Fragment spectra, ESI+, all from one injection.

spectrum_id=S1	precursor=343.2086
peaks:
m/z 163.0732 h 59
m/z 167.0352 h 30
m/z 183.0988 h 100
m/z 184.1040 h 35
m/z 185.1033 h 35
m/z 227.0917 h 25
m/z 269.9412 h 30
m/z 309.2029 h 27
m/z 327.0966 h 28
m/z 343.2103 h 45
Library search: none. No confident formula. Eluted at 1.7 min.

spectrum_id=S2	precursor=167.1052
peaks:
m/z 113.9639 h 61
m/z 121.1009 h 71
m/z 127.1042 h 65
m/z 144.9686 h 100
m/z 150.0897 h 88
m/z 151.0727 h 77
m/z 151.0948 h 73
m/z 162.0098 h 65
Best ion formula, uncertain: C10H15O2+. A better scan would help confirm this. Some main peaks are unassigned, so the spectrum may be mixed. Eluted at 2.1 min.

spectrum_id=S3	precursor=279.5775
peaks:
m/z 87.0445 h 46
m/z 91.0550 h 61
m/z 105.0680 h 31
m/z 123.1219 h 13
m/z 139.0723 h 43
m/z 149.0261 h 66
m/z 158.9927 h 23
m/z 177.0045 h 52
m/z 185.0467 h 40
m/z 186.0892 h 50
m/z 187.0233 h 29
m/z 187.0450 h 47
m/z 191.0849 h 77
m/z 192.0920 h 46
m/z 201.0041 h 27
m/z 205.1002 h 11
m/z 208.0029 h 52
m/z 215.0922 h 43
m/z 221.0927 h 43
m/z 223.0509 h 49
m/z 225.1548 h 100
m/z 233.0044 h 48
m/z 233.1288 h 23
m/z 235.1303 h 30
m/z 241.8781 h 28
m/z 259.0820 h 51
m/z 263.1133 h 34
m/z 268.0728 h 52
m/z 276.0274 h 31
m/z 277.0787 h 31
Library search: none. No confident formula. Eluted at 2.2 min.

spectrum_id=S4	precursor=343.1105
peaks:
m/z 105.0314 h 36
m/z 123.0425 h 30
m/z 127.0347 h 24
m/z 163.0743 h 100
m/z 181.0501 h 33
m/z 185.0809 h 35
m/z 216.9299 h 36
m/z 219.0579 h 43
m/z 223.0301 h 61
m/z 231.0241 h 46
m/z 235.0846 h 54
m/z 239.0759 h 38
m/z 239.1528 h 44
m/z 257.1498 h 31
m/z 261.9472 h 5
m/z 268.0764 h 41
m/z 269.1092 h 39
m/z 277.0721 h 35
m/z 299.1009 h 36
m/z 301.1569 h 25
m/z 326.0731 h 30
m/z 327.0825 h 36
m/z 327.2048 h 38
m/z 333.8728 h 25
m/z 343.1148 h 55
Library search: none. No confident formula. Precursor loses C2H2O3 to 269.1092, C2H5NO2 to 268.0764. Eluted at 2.2 min.

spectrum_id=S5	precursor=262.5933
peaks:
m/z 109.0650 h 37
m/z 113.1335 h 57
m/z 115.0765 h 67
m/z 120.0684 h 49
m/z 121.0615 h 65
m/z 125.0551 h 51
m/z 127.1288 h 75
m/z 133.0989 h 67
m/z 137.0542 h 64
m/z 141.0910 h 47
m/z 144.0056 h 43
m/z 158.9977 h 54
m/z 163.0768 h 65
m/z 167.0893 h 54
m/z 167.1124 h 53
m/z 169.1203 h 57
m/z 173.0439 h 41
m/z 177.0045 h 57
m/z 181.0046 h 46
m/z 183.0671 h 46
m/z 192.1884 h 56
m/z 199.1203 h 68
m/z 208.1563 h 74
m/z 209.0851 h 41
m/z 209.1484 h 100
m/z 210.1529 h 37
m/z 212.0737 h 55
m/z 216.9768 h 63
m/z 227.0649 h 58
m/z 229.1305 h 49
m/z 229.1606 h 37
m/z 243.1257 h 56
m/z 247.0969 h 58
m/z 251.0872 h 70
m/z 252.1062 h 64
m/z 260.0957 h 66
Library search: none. No confident formula. Eluted at 2.6 min.

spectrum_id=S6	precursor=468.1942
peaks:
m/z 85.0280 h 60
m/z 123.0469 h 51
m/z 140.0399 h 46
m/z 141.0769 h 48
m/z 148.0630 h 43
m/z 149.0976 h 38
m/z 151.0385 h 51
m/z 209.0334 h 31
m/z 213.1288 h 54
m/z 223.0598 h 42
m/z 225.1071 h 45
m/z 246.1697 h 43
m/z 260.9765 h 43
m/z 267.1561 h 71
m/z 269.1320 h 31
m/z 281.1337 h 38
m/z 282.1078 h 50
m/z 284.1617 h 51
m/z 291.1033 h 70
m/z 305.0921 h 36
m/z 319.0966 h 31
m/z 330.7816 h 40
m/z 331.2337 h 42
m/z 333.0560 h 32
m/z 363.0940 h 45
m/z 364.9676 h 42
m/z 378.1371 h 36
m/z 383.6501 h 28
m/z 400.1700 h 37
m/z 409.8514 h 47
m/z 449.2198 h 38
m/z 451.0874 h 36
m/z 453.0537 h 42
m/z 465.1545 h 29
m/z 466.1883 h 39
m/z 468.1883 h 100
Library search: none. Ranked ion formulas (unconfirmed): C25H30N3O4S+ (77% of fragment height). Eluted at 2.6 min.

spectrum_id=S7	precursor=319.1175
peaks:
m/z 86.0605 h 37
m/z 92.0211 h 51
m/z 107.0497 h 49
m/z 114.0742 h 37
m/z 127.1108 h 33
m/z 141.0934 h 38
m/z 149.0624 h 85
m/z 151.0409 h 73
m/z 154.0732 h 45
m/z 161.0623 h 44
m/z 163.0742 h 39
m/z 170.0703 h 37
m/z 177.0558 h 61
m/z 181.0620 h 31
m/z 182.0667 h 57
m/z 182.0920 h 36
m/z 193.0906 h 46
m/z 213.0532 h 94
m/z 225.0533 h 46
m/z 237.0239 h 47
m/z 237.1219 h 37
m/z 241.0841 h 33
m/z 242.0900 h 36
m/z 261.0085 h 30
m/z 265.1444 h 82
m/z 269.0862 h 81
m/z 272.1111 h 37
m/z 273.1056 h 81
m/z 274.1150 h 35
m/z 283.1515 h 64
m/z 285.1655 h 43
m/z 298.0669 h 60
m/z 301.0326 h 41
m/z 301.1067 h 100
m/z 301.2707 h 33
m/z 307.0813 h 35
Best ion formula, uncertain: C17H19O6+. Some main peaks are unassigned, so the spectrum may be mixed. Eluted at 3.0 min.

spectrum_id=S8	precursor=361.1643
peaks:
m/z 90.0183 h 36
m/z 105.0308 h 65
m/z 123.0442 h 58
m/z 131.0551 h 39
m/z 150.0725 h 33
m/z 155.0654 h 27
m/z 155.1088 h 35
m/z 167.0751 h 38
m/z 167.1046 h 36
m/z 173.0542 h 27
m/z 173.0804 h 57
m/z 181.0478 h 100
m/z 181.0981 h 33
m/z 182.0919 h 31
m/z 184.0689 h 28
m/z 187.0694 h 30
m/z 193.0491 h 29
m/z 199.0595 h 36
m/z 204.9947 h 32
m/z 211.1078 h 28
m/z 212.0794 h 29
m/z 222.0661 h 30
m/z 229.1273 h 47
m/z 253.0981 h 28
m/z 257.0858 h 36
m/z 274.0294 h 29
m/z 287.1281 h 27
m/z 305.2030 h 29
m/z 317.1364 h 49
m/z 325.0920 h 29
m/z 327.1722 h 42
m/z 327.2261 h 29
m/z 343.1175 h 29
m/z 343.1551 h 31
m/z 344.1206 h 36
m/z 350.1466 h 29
Ion formula C20H25O6+; adduct and structure open. A better scan would help confirm this. Some main peaks are unassigned, so the spectrum may be mixed. Eluted at 3.0 min.

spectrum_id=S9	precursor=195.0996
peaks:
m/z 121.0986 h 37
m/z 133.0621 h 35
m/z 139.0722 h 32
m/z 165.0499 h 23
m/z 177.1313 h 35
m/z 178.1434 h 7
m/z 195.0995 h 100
Best ion formula, uncertain: C9H16NaO3+. Another ion of the same compound would help confirm this. Eluted at 3.5 min.
Peak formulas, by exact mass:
  133.0621 = C7H10NaO+
  139.0722 = C6H12NaO2+
  195.0995 = C9H16NaO3+ (precursor)

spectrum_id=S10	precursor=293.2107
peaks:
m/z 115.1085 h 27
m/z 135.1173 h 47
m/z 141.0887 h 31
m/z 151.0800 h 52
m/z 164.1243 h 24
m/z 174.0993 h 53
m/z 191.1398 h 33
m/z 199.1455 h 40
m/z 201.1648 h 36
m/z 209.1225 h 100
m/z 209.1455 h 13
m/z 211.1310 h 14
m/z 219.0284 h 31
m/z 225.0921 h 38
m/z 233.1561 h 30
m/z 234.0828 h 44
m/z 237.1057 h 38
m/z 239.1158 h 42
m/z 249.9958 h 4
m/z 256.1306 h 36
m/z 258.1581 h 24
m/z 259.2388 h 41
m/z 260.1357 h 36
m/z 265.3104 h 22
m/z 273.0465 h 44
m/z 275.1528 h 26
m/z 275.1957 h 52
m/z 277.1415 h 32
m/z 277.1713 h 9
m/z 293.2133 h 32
Best ion formula, uncertain: C18H29O3+. Another ion of the same compound would help confirm this. Some main peaks are unassigned, so the spectrum may be mixed. Eluted at 3.9 min.

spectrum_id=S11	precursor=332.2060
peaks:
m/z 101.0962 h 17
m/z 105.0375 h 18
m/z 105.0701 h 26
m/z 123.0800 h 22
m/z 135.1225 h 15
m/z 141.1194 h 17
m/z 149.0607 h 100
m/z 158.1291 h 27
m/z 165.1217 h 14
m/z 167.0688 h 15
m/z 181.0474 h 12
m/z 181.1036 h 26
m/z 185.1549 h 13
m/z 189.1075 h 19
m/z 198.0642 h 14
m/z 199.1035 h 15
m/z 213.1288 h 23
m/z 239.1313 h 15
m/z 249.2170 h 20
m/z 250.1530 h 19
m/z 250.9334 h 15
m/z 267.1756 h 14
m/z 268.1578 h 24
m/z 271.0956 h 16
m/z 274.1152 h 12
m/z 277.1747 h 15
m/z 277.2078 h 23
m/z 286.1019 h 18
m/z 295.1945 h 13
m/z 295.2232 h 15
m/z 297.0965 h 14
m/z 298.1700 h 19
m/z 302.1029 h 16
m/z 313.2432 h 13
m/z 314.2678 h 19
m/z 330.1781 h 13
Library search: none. No confident formula. Fragments with one fitting formula: 165.1217 C6H17N2O3+, 105.0701 C8H9+. Eluted at 4.5 min.

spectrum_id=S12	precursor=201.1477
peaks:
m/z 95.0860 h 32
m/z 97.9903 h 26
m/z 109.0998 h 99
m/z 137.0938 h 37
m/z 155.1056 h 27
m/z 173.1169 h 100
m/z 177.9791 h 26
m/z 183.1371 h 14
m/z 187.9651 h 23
Best ion formula, uncertain: C11H21O3+. Eluted at 4.9 min.
Peak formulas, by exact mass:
  95.0860 = C7H11+
  109.0998 = C8H13+
  155.1056 = C9H15O2+
  173.1169 = C9H17O3+
  183.1371 = C11H19O2+

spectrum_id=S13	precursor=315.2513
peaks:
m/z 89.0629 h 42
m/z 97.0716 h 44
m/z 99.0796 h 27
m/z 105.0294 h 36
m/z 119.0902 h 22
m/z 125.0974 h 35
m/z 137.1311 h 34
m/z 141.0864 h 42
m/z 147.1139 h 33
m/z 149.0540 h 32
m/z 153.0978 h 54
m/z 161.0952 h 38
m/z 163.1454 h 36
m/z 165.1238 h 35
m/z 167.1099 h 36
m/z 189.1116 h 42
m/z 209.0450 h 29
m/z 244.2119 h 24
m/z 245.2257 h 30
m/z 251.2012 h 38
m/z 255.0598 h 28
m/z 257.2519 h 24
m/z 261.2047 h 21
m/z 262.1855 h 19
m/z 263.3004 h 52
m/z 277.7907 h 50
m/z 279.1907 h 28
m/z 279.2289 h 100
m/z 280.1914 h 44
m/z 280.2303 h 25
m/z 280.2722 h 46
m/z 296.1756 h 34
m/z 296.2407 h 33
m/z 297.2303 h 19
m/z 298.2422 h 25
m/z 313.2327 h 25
Best ion formula, uncertain: C18H35O4+. A better scan would help confirm this. Some main peaks are unassigned, so the spectrum may be mixed. Eluted at 5.2 min.

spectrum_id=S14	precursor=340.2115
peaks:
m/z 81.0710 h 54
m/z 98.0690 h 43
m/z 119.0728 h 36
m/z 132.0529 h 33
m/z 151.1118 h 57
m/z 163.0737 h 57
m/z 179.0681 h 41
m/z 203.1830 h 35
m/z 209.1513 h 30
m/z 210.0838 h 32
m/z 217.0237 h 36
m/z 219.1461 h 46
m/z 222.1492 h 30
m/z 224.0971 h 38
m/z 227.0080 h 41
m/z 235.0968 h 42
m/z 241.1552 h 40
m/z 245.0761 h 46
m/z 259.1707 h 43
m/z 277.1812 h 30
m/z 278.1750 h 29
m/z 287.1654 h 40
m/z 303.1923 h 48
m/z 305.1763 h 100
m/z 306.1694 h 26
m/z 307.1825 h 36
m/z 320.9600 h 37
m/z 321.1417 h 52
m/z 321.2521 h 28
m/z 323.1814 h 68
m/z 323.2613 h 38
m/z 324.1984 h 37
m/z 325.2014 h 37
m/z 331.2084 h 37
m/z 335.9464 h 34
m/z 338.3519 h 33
Best ion formula, uncertain: C18H30NO5+. Some main peaks are unassigned, so the spectrum may be mixed. Eluted at 5.4 min.

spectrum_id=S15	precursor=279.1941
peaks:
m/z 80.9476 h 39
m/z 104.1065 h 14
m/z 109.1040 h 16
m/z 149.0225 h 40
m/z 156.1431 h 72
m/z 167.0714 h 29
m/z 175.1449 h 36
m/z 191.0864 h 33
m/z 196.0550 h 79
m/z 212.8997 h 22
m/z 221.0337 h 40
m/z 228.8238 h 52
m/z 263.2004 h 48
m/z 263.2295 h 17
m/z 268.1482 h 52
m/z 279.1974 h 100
Best ion formula, uncertain: C20H24N+. What was isolated is the M+1 isotope of that ion. Eluted at 5.8 min.

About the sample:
Instrument: maXis
Run type: blank
Method: C18 positive ESI, maXis Q-TOF
Dataset: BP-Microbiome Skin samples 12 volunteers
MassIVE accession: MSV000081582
